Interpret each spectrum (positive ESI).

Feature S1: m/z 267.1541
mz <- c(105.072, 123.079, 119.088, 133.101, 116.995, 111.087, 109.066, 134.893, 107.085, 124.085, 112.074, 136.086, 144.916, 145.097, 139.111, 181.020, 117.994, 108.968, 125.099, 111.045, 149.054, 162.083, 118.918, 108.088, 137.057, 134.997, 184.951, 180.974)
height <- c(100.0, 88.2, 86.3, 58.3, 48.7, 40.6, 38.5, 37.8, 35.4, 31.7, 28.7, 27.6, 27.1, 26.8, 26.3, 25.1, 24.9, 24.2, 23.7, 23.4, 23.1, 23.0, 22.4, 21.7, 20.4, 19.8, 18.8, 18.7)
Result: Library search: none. No formula scored well. Low-mass fragments fit 136.086 C7H10N3+, 133.101 C10H13+, 109.066 C7H9O+, 107.085 C8H11+. Retention time: 1224 s.

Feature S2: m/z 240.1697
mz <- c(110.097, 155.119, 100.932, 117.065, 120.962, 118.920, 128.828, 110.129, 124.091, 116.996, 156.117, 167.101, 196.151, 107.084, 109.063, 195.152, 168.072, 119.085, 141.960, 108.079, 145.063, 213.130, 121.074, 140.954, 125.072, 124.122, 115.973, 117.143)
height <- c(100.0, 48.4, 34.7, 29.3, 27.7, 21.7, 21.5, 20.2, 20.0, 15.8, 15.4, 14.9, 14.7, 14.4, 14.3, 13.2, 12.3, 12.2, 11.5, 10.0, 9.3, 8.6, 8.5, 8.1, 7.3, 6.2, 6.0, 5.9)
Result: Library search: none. No formula scored well. Low-mass fragments fit 117.065 C4H9N2O2+, 110.097 C7H12N+. Retention time: 1225 s.

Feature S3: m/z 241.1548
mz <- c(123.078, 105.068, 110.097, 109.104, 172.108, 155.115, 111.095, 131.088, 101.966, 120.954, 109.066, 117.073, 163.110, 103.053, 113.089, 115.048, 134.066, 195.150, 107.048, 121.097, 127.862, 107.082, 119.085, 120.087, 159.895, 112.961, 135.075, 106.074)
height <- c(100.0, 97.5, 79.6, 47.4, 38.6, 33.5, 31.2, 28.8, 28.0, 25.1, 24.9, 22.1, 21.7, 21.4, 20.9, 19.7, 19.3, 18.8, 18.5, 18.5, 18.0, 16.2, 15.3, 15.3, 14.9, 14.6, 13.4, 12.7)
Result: Best ion formula, uncertain: C12H21N2O3+. Some main peaks are unassigned, so the spectrum may be mixed. Retention time: 1227 s.

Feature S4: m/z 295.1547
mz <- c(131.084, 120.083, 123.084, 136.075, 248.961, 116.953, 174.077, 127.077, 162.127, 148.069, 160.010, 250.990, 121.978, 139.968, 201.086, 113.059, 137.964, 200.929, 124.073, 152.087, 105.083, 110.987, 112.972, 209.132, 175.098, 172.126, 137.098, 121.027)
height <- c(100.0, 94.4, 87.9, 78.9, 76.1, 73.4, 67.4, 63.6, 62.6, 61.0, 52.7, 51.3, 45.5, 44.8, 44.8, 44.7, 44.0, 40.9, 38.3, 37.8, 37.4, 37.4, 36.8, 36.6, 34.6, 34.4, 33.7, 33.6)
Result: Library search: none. No formula scored well. Retention time: 1228 s.

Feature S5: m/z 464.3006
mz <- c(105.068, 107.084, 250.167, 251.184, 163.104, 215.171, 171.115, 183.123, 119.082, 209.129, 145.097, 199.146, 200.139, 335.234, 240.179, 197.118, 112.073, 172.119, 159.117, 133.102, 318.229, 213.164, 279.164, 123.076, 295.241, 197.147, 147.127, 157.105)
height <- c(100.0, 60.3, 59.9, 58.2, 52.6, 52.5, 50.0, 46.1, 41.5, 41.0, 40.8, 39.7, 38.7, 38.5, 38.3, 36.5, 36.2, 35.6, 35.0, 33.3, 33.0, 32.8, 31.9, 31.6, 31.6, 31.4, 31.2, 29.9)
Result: Best ion formula, uncertain: C26H42NO6+. A better scan would help confirm this. Some main peaks are unassigned, so the spectrum may be mixed. Retention time: 1231 s.

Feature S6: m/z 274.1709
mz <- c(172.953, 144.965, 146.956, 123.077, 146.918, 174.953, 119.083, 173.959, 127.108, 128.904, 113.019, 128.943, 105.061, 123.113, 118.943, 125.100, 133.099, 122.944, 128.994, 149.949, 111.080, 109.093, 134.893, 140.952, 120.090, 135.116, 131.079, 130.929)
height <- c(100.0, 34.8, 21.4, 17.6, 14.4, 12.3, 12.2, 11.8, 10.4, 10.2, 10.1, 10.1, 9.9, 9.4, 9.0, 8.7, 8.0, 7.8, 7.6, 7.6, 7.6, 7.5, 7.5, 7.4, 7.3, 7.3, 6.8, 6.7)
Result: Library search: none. No formula scored well. Retention time: 1232 s.

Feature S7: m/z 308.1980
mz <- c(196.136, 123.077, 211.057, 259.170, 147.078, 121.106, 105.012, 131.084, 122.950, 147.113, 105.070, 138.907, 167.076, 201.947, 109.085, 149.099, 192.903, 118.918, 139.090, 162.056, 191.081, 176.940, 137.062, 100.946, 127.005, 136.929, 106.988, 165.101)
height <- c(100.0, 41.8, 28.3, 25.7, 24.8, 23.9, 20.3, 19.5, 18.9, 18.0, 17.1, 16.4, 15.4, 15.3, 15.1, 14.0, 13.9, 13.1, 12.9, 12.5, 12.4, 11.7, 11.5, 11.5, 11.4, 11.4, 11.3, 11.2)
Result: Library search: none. No formula scored well. Low-mass fragments fit 147.113 C6H15N2O2+, 105.070 C8H9+. Retention time: 1236 s.

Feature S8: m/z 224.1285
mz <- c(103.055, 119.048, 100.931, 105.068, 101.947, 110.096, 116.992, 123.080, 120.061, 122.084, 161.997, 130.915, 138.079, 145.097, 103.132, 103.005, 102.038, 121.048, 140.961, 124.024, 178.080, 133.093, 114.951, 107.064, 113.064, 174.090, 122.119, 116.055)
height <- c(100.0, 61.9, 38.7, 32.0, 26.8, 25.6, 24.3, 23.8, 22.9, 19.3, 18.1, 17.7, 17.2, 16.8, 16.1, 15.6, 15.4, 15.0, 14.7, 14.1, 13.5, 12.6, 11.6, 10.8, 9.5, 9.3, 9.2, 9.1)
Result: Best ion formula, uncertain: C12H18NO3+. Some main peaks are unassigned, so the spectrum may be mixed. Retention time: 1240 s.

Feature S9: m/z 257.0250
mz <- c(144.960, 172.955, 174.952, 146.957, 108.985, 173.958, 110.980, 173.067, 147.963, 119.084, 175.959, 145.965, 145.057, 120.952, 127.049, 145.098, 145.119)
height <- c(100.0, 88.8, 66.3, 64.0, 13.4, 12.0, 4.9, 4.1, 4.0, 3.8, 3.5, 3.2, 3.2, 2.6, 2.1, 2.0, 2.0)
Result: Likely inorganic or metal-containing ion. Confidence 0.80. Retention time: 1241 s.

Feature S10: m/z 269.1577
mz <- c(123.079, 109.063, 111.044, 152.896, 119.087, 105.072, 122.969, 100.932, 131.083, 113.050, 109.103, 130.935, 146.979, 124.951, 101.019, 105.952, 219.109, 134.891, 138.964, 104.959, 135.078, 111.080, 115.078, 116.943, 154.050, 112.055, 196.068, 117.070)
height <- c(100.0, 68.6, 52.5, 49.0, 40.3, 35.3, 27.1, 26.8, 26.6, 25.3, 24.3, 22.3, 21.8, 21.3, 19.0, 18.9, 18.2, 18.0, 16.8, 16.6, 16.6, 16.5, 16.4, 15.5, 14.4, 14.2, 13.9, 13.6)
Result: Best ion formula, uncertain: C15H25O2S+. Some main peaks are unassigned, so the spectrum may be mixed. Retention time: 1242 s.

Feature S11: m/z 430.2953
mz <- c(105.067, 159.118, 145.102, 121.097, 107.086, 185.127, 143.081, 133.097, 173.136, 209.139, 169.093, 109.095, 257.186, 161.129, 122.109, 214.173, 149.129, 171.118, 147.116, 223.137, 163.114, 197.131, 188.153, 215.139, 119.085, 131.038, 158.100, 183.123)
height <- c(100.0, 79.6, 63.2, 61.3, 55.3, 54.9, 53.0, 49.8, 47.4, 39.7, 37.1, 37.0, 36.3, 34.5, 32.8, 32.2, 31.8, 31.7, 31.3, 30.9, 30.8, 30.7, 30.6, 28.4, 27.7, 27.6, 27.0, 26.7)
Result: Best ion formula, uncertain: C26H40NO4+. Some main peaks are unassigned, so the spectrum may be mixed. Retention time: 1244 s.

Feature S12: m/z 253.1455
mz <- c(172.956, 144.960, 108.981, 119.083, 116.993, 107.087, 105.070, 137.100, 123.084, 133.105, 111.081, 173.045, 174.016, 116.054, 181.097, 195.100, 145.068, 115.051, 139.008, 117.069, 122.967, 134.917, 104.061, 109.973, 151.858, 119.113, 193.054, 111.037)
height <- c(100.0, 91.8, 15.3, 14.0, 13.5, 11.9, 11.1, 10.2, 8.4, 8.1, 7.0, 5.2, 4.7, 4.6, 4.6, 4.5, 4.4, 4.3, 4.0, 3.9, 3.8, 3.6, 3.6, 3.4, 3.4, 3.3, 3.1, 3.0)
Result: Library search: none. No formula scored well. Losses from the precursor: C6H10O4 to 107.087. Low-mass fragments fit 105.070 C8H9+. Retention time: 1245 s.

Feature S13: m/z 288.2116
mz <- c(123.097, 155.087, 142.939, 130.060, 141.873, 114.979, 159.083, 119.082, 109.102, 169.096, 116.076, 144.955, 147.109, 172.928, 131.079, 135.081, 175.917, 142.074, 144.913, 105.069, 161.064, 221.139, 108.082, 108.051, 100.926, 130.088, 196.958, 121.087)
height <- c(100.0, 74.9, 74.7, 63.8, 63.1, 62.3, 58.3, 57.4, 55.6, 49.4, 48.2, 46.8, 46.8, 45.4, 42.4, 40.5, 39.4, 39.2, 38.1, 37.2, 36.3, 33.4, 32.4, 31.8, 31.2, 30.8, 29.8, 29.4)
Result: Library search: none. No formula scored well. Low-mass fragments fit 109.102 C8H13+. Retention time: 1246 s.

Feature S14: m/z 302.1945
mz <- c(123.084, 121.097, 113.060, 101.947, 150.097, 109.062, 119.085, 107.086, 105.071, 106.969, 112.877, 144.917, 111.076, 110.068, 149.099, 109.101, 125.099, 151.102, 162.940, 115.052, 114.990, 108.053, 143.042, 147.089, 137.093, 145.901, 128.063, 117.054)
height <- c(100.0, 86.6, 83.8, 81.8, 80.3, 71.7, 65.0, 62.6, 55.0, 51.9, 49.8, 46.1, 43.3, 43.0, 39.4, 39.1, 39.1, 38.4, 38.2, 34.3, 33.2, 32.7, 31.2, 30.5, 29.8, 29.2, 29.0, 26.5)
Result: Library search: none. No formula scored well. Low-mass fragments fit 121.097 C4H13N2O2+, 119.085 C9H11+, 117.054 C5H9O3+, 109.101 C8H13+, 107.086 C8H11+. Retention time: 1247 s.

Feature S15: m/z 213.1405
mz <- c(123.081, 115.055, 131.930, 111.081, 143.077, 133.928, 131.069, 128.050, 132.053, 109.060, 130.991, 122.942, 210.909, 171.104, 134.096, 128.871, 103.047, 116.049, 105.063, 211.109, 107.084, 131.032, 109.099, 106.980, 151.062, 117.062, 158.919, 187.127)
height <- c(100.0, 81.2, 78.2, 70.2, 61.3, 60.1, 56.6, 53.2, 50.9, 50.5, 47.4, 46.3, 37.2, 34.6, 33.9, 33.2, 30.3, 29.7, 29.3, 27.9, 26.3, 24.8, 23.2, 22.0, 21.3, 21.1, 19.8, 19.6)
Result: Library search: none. No formula scored well. Low-mass fragments fit 128.050 C9H6N+, 116.049 C8H6N+, 115.055 C9H7+. Retention time: 1251 s.

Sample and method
Listed for the study as a whole: rat, mouse
Mass spectrometer: 6530 QTOF/MS
Preparation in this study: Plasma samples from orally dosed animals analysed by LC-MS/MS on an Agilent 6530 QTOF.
Time: 2 h
Material: plasma
Study: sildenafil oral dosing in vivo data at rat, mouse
Tags: sildenafil, in vivo, oral dosing, rat, mouse
